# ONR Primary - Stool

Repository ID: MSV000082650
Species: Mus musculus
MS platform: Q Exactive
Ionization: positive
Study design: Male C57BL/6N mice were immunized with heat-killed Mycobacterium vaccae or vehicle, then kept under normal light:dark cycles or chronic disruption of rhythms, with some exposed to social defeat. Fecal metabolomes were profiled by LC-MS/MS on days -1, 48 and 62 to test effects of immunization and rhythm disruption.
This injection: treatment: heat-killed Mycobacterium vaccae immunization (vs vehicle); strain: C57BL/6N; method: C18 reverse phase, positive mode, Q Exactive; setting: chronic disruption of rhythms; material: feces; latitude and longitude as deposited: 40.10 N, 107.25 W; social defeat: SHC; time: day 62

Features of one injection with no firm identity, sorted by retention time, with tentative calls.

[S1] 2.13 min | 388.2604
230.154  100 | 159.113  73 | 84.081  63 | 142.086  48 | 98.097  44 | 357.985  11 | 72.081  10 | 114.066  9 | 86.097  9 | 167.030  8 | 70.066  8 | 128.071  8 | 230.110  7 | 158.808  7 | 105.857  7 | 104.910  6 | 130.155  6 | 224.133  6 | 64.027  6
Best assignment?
Low-mass fragments fit 159.113 C7H15N2O2+, 142.086 C7H12NO2+, 84.081 C5H10N+. Often a marker: 84.081 (lysine or pipecolate immonium); isomers are possible. Formula candidates: C22H34N3O3+ (score 0.14, explains 73%). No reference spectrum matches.

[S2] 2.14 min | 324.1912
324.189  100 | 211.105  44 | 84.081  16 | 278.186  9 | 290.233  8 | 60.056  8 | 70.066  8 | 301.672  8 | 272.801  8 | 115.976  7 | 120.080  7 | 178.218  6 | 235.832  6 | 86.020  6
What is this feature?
Losses from the precursor: CH2O2 to 278.186. Low-mass fragments fit 120.080 C8H10N+, 84.081 C5H10N+, 70.066 C4H8N+. Often a marker: 84.081 (lysine or pipecolate immonium), 70.066 (proline immonium); isomers are possible. No formula scored well. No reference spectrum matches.

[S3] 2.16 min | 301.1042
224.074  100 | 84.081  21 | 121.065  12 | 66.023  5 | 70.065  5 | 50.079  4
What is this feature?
Formula candidates: C13H21N2O2S2+ (score 0.72, explains 83%). Top candidate: [M+H]+ of C13H20N2O2S2. If C13H21N2O2S2+: assigned ions: 224.074 C11H14NO2S+, 121.065 C8H9O+, 84.081 C5H10N+, 70.065 C4H8N+. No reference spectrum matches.

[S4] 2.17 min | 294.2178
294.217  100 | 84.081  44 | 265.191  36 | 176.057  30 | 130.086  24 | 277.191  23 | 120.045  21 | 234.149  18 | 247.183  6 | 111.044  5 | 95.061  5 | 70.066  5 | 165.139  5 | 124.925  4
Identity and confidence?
Losses from the precursor: NH3 to 277.191. Best ion formula, uncertain: C16H28N3O2+. (p = 0.76)

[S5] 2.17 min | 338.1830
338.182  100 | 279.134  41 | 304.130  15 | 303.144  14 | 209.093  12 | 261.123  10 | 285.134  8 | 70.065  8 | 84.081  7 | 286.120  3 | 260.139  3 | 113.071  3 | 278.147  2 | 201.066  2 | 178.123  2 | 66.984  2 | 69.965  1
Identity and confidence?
[M+H]+ of C15H23N5O4; probably Arginyltyrosine, N=C(N)NCCCC(N)C(=O)NC(Cc1ccc(O)cc1)C(=O)O or a near isomer. This scan alone may not settle the call. (p = 0.72).
Ranked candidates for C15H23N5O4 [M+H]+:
  0.72 Arginyltyrosine, N=C(N)NCCCC(N)C(=O)NC(Cc1ccc(O)cc1)C(=O)O
  0.28 something else

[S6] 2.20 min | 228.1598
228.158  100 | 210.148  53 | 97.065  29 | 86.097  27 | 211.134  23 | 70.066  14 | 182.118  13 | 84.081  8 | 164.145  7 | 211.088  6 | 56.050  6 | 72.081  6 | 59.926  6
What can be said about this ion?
Losses from the precursor: NH3 to 211.134, C2H6O to 182.118, CH2O2 + H2O to 164.145. Low-mass fragments fit 97.065 C6H9O+, 86.097 C5H12N+, 70.066 C4H8N+. Often a marker: 86.097 (leucine or isoleucine immonium), 70.066 (proline immonium); isomers are possible. No formula scored well. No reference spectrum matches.

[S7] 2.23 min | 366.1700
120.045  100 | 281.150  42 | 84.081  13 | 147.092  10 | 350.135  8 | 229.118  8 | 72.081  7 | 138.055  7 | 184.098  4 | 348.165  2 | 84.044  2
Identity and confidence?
Best ion formula, uncertain: C22H24NO4+. (p = 0.55)

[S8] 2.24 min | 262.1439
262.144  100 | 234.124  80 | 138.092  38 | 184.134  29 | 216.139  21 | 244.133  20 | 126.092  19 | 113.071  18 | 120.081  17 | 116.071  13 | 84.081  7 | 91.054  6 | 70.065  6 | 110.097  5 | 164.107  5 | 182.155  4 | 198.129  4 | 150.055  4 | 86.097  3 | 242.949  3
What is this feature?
Losses from the precursor: H2O to 244.133, CH2O2 to 216.139. Assigned ions: 244.133 C15H18NO2+, 216.139 C14H18NO+, 138.092 C8H12NO+, 126.092 C7H12NO+, 120.081 C8H10N+, 116.071 C5H10NO2+. Ion C15H20NO3+, likely [M+H]+ of C15H19NO3; structure open. (p = 0.71).
Ranked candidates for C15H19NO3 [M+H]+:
  0.09 Ximoprofen, CC(C(=O)O)c1ccc(C2CCCC(=NO)C2)cc1
  0.07 2-(hex-2-enoylamino)-3-phenylpropanoic acid, CCCC=CC(=O)NC(Cc1ccccc1)C(=O)O (in silico)
  0.84 something else

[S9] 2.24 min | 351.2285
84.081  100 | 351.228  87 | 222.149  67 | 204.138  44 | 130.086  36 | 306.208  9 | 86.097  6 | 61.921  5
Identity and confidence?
Low-mass fragments fit 130.086 C6H12NO2+, 86.097 C5H12N+, 84.081 C5H10N+. Often a marker: 84.081 (lysine or pipecolate immonium); isomers are possible. Formula candidates: C19H31N2O4+ (score 0.84, explains 94%). Top candidate: [M+H]+ of C19H30N2O4. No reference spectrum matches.

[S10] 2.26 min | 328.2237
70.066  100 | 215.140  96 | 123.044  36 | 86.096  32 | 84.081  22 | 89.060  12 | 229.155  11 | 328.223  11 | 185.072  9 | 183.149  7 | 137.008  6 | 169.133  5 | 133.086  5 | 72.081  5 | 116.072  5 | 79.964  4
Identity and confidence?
Ion C16H30N3O4+, likely [M+H]+ of C16H29N3O4; structure open. (p = 0.97).
Ranked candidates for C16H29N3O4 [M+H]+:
  0.13 Ile-Pro-Val, CCC(C)C(N)C(=O)N1CCCC1C(=O)NC(C(=O)O)C(C)C
  0.87 something else

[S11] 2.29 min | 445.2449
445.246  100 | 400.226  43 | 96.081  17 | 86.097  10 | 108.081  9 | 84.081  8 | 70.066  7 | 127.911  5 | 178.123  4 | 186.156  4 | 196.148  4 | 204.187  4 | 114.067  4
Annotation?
Best ion formula, uncertain: C23H33N4O5+. (p = 0.60)

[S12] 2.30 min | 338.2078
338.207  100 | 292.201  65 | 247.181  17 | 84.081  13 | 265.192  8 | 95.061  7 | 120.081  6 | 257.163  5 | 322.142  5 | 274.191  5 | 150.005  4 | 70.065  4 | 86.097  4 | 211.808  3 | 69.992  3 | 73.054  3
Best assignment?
Losses from the precursor: CH2O2 to 292.201. Best ion formula, uncertain: C17H28N3O4+. This scan alone may not settle the call. (p = 0.70)

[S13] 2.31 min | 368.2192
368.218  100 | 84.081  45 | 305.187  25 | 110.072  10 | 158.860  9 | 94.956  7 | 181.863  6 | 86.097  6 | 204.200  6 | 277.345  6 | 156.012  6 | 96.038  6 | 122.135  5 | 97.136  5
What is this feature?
Low-mass fragments fit 86.097 C5H12N+, 84.081 C5H10N+. Often a marker: 84.081 (lysine or pipecolate immonium); isomers are possible. No formula scored well. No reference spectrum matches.

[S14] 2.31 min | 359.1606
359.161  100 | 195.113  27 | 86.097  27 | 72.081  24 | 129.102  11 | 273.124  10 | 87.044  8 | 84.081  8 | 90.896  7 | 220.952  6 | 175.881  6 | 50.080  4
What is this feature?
Low-mass fragments fit 129.102 C6H13N2O+, 86.097 C5H12N+, 72.081 C4H10N+. Often a marker: 86.097 (leucine or isoleucine immonium); isomers are possible. Formula candidates: C19H23N2O5+ (score 0.86, explains 74%). Top candidate: [M+H]+ of C19H22N2O5. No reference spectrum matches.

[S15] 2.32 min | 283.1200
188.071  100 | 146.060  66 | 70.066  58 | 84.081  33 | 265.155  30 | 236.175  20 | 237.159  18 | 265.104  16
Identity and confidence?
Low-mass fragments fit 84.081 C5H10N+, 70.066 C4H8N+. Often a marker: 84.081 (lysine or pipecolate immonium), 70.066 (proline immonium); isomers are possible. Formula candidates: C15H15N4O2+ (score 0.16, explains 63%). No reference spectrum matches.

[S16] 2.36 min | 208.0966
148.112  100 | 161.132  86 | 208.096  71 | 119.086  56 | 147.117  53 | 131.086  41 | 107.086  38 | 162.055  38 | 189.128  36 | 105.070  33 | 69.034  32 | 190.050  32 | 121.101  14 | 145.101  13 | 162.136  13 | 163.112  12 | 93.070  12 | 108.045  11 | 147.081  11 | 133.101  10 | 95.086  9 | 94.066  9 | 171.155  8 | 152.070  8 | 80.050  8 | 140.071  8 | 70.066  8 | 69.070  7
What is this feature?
Losses from the precursor: C2H6O to 162.055. Composition C11H14NO3+; not identified further. This scan alone may not settle the call. (p = 0.96)

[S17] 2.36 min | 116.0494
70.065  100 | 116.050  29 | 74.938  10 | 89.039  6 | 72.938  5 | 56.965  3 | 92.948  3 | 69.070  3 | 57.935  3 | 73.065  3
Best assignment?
Best ion formula, uncertain: C8H6N+. May be an in-source fragment. Some main peaks are unassigned, so the spectrum may be mixed.

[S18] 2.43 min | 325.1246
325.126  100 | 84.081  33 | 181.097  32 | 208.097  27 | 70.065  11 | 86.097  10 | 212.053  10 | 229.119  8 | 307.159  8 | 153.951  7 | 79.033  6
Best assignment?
Low-mass fragments fit 86.097 C5H12N+, 84.081 C5H10N+, 70.065 C4H8N+. Often a marker: 86.097 (leucine or isoleucine immonium), 84.081 (lysine or pipecolate immonium), 70.065 (proline immonium); isomers are possible. Formula candidates: C11H21N2O9+ (score 0.29, explains 64%). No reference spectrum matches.

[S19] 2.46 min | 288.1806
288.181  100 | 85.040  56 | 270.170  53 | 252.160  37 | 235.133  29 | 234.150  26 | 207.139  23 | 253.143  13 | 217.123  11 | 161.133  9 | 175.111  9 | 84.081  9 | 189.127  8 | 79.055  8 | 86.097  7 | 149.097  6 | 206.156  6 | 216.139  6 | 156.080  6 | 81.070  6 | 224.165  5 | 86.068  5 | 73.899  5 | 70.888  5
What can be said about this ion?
Losses from the precursor: H2O to 270.170, H2O + NH3 to 253.143, 2 H2O to 252.160, 3 H2O to 234.150. Fragment formulas: 270.170 C14H24NO4+, 252.160 C14H22NO3+, 235.133 C14H19O3+. Best ion formula, uncertain: C14H26NO5+. (p = 0.70)
